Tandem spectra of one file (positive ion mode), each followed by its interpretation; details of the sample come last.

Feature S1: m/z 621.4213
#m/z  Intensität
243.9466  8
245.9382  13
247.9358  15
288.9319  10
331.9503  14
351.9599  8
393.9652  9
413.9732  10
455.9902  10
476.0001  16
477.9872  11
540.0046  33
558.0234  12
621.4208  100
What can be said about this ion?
Composition C30H62NaO11+; not identified further. Another ion of the same compound would help confirm this. Some main peaks are unassigned, so the spectrum may be mixed. Eluted at 293 s.

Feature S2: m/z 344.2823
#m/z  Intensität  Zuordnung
85.0276  54  C4H5O2+
113.0606  4  C6H9O2+
143.0241  5
153.1956  4
190.1555  4
207.9721  3
230.9947  5
281.9854  4
284.1334  4
296.1354  4
312.6857  5
319.0504  4
342.2640  12
344.2798  100  precursor
Which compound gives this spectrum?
Tentative composition C19H38NO4+. (p = 0.66). Eluted at 294 s.

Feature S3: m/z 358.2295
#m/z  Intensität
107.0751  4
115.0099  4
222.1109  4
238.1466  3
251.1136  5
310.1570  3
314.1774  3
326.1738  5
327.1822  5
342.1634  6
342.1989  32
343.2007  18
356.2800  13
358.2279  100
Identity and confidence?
Tentative composition C24H28N3+. Eluted at 295 s.

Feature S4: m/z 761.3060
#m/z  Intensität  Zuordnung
224.1055  9
241.1416  13
297.1252  14
299.1403  100  C17H19N2O3+
300.1387  43
327.1670  10
410.8686  9
463.1756  14
475.1705  65
476.1716  23
583.2492  20
592.5817  7
759.2767  21
761.2986  8  precursor
Best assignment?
Ion C39H45N4O12+, likely [M+H]+ of C39H44N4O12; structure open. This scan alone may not settle the call. (p = 0.72). Eluted at 295 s.
Structure candidates for C39H44N4O12 [M+H]+, most likely first: Bilirubin glucuronide, C=CC1=C(C)C(=Cc2[nH]c(Cc3[nH]c(C=C4NC(=O)C(C)=C4C=C)c(C)c3CCC(=O)O)c(CCC(=O)OC3OC(C(=O)O)C(O)C(O)C3O)c2C)NC1=O: 0.15; mono(glucosyluronic acid)bilirubin, C=CC1=C(C)C(=Cc2[nH]c(Cc3[nH]c(C=C4NC(=O)C(C)=C4C=C)c(C)c3CCC(=O)OC3OC(C(=O)O)C(O)C(O)C3O)c(CCC(=O)O)c2C)NC1=O: 0.08; C=CC1=C(C)C(=Cc2[nH]c(Cc3[nH]c(C=C4NC(=O)C(C)=C4C=C)c(C)c3CCC(=O)O)c(CCC(=O)OC3C(O)OC(C(=O)O)C(O)C3O)c2C)NC1=O: 0.04; C=CC1=C(C)C(=Cc2[nH]c(Cc3[nH]c(C=C4NC(=O)C(C)=C4C=C)c(C)c3CCC(=O)OC3C(O)C(O)OC(C(=O)O)C3O)c(CCC(=O)O)c2C)NC1=O: 0.03; none of these: 0.70

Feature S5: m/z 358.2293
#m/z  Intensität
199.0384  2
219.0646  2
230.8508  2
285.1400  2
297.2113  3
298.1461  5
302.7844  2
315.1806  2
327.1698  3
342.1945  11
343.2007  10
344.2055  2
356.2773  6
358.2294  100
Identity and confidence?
Tentatively CNc1ccc(C(=C2C=CC(=[N+](C)C)C=C2)c2ccc(N(C)C)cc2)cc1 (C24H28N3, [M]+). Eluted at 296 s.

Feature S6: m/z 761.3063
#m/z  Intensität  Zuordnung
184.0766  6  C12H10NO+
212.1229  8  C6H18N3O5+
241.1342  7  C15H17N2O+
269.1307  9
297.1261  15
299.1419  100
300.1407  14
339.1445  6
475.1673  71
476.1820  21
583.2530  34
584.2567  7
585.2582  9
759.2800  19
Which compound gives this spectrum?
Ion C39H45N4O12+, likely [M+H]+ of C39H44N4O12; structure open. This scan alone may not settle the call. (p = 0.72). Eluted at 296 s.
Structure candidates for C39H44N4O12 [M+H]+, most likely first: Bilirubin glucuronide, C=CC1=C(C)C(=Cc2[nH]c(Cc3[nH]c(C=C4NC(=O)C(C)=C4C=C)c(C)c3CCC(=O)O)c(CCC(=O)OC3OC(C(=O)O)C(O)C(O)C3O)c2C)NC1=O: 0.15; mono(glucosyluronic acid)bilirubin, C=CC1=C(C)C(=Cc2[nH]c(Cc3[nH]c(C=C4NC(=O)C(C)=C4C=C)c(C)c3CCC(=O)OC3OC(C(=O)O)C(O)C(O)C3O)c(CCC(=O)O)c2C)NC1=O: 0.08; C=CC1=C(C)C(=Cc2[nH]c(Cc3[nH]c(C=C4NC(=O)C(C)=C4C=C)c(C)c3CCC(=O)O)c(CCC(=O)OC3C(O)OC(C(=O)O)C(O)C3O)c2C)NC1=O: 0.04; C=CC1=C(C)C(=Cc2[nH]c(Cc3[nH]c(C=C4NC(=O)C(C)=C4C=C)c(C)c3CCC(=O)OC3C(O)C(O)OC(C(=O)O)C3O)c(CCC(=O)O)c2C)NC1=O: 0.03; none of these: 0.70

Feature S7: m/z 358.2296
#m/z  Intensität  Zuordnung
144.1041  4
167.0874  2  C13H11+
233.1122  2
276.9821  2
299.1490  2
313.6588  2
323.2098  2
327.1750  2
342.1992  17  C23H24N3+ loss of CH4
343.2043  6
344.1985  2
356.2224  2
356.2777  6
358.2300  100  precursor
Identity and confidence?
Tentative composition C24H28N3+. (p = 0.77). Eluted at 297 s.
Structure candidates for C24H28N3 [M]+, most likely first: CNc1ccc(C(=C2C=CC(=[N+](C)C)C=C2)c2ccc(N(C)C)cc2)cc1: 0.21; none of these: 0.79

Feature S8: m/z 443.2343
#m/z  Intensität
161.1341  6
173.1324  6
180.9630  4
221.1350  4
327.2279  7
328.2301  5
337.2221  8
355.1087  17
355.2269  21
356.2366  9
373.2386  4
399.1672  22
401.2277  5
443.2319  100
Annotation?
Composition C28H31N2O3+; not identified further. This scan alone may not settle the call. Eluted at 297 s.

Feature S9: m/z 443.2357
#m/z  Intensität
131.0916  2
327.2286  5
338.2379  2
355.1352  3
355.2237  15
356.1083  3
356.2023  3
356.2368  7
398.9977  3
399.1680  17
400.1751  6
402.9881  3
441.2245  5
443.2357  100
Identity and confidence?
Tentative composition C28H31N2O3+. Eluted at 297 s.

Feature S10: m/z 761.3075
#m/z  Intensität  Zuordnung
211.1255  4  C14H15N2+
240.1252  6  C12H18NO4+
271.1409  4
284.1162  5
289.7222  4
299.0776  5
299.1407  100
300.1448  16
348.0894  4
475.1728  62
476.1789  11
583.2573  11
584.2612  8
585.2759  5
Best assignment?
Tentative composition C39H45N4O12+. (p = 0.69). Eluted at 298 s.
Structure candidates for C39H44N4O12 [M+H]+, most likely first: Bilirubin glucuronide, C=CC1=C(C)C(=Cc2[nH]c(Cc3[nH]c(C=C4NC(=O)C(C)=C4C=C)c(C)c3CCC(=O)O)c(CCC(=O)OC3OC(C(=O)O)C(O)C(O)C3O)c2C)NC1=O: 0.30; mono(glucosyluronic acid)bilirubin, C=CC1=C(C)C(=Cc2[nH]c(Cc3[nH]c(C=C4NC(=O)C(C)=C4C=C)c(C)c3CCC(=O)OC3OC(C(=O)O)C(O)C(O)C3O)c(CCC(=O)O)c2C)NC1=O: 0.12; C=CC1=C(C)C(=Cc2[nH]c(Cc3[nH]c(C=C4NC(=O)C(C)=C4C=C)c(C)c3CCC(=O)O)c(CCC(=O)OC3C(O)OC(C(=O)O)C(O)C3O)c2C)NC1=O: 0.08; none of these: 0.50

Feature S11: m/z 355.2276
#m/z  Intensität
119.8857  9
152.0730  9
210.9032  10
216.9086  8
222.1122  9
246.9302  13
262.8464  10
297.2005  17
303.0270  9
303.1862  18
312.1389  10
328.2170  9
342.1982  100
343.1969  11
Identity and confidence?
Composition C23H31O3+; not identified further. May be an in-source fragment. Some main peaks are unassigned, so the spectrum may be mixed. Eluted at 298 s.

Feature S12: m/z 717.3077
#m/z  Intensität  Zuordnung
174.0750  9
299.1372  100
299.7285  9
300.1505  18  C20H18N3+
301.1427  10
431.1915  16
482.1247  9
491.5766  8
565.0165  17
585.2699  20
612.6318  10
612.9865  10
663.1921  10
680.8965  9
What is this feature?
Tentative composition C38H45N4O10+. This scan alone may not settle the call. (p = 0.67). Eluted at 305 s.
Structure candidates for C38H44N4O10 [M+H]+, most likely first: C=CC1=C(C)C(=Cc2[nH]c(Cc3[nH]c(C=C4NC(=O)C(C)=C4C=C)c(C)c3CCC(=O)O)c(CCC(=O)OC3OCC(O)C(O)C3O)c2C)NC1=O: 0.25; none of these: 0.75

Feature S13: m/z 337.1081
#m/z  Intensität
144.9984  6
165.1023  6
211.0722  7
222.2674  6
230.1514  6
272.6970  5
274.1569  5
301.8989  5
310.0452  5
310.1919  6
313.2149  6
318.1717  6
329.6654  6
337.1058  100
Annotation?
Composition C20H17O5+; not identified further. This scan alone may not settle the call. Eluted at 309 s.

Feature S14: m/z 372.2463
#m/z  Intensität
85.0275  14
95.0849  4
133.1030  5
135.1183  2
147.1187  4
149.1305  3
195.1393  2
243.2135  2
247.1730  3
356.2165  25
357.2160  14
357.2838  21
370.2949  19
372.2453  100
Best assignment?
Tentative composition C25H30N3+. Eluted at 313 s.

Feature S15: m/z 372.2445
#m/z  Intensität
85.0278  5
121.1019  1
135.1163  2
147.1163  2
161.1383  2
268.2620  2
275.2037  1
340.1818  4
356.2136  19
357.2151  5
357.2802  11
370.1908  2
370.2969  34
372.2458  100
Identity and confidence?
Tentative composition C25H30N3+. Eluted at 314 s.

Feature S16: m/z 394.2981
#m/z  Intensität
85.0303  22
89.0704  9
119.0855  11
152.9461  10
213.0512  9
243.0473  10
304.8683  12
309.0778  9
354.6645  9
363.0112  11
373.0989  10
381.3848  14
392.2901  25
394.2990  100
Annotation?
Tentative composition C23H40NO4+. This scan alone may not settle the call. Eluted at 314 s.

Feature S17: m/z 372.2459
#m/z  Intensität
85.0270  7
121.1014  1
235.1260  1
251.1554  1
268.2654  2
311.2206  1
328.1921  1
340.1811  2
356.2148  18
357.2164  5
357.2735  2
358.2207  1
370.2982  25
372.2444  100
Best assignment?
Composition C25H30N3+; not identified further. This scan alone may not settle the call. Eluted at 315 s.

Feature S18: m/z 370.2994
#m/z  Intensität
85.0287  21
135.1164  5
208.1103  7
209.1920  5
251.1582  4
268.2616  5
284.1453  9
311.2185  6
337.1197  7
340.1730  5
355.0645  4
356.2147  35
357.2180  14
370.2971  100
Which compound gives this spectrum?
Composition C21H40NO4+; not identified further. This scan alone may not settle the call. Eluted at 321 s.

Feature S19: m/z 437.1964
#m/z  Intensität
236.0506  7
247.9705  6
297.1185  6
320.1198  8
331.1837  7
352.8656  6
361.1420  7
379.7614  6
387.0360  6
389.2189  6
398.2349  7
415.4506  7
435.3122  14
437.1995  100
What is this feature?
Tentative composition C24H30NaO6+. This scan alone may not settle the call. Eluted at 322 s.

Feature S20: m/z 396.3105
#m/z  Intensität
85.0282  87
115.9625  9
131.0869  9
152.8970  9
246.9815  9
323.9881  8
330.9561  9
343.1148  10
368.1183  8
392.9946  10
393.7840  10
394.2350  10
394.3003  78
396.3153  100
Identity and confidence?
Tentative composition C23H42NO4+. This scan alone may not settle the call. Eluted at 322 s.

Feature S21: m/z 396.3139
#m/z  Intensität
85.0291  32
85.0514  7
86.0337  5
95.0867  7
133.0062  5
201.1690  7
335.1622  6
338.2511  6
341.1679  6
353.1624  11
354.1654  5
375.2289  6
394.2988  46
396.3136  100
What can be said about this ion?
Tentative composition C23H42NO4+. Eluted at 323 s.

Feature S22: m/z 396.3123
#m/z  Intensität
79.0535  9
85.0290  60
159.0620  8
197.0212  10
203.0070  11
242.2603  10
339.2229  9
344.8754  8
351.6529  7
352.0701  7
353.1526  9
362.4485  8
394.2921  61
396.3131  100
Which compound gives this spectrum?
Composition C23H42NO4+; not identified further. This scan alone may not settle the call. Eluted at 324 s.

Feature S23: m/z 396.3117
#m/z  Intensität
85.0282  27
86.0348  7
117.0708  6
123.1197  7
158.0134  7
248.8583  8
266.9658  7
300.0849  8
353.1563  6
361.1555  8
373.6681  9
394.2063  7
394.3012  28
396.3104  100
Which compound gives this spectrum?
Tentative composition C23H42NO4+. This scan alone may not settle the call. Eluted at 326 s.

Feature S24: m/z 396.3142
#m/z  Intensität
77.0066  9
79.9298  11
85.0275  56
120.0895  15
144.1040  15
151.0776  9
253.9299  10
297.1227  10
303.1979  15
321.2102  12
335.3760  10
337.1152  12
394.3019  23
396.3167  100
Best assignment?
Tentative composition C23H42NO4+. This scan alone may not settle the call. Eluted at 327 s.

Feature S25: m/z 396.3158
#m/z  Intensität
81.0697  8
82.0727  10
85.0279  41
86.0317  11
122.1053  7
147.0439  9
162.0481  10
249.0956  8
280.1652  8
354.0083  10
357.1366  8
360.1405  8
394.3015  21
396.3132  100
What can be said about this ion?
Tentative composition C23H42NO4+. This scan alone may not settle the call. Eluted at 330 s.

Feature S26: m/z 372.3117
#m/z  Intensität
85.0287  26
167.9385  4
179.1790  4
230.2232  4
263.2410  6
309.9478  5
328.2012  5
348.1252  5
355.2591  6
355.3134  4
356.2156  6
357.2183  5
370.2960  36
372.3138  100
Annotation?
Tentative composition C21H42NO4+. Eluted at 331 s.

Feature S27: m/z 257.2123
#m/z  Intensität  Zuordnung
84.0885  2
85.1021  3  C6H13+
86.1044  1
93.0697  3  C7H9+
95.0841  6  C7H11+
109.0794  1
144.1033  1
145.1088  1
165.1633  1  C12H21+ loss of C3H8O3
183.1762  11  C12H23O+ loss of C3H6O2
184.1803  3
219.1974  2  C12H27O3+ loss of C3H2
254.7666  2
257.2123  100  precursor
What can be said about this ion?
Ion C15H29O3+, likely [M+H]+ of C15H28O3; structure open. (p = 0.76). Eluted at 334 s.

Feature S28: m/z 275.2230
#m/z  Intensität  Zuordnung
83.0845  11  C6H11+
85.1013  12  C6H13+
95.0856  24  C7H11+
96.0888  9
97.1052  8
99.1159  8  C7H15+
109.1012  21  C8H13+
165.1667  7
183.1744  100  C12H23O+ loss of C3H8O3
184.1789  20
201.1881  14
219.1966  14  C12H27O3+ loss of C3H4O
257.2125  71  C15H29O3+ loss of H2O
258.2167  16
What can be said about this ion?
Probably MG 12:0, C15H30O4, as [M+H]+. (p = 0.90). Eluted at 334 s.

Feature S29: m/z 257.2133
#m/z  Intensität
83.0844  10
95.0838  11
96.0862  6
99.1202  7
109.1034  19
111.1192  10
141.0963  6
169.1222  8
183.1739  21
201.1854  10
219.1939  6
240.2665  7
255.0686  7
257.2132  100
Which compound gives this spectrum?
Tentative composition C15H29O3+. Eluted at 335 s.

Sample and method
Organism or sample type: Homo sapiens
MS platform: impact
This injection: clinical group: healthy; extract: ethanol-water (9:1); material: feces; time: day 12; method: C18 reverse phase, ESI positive, Maxis Impact HD
Project: Malawi Legume Study
MassIVE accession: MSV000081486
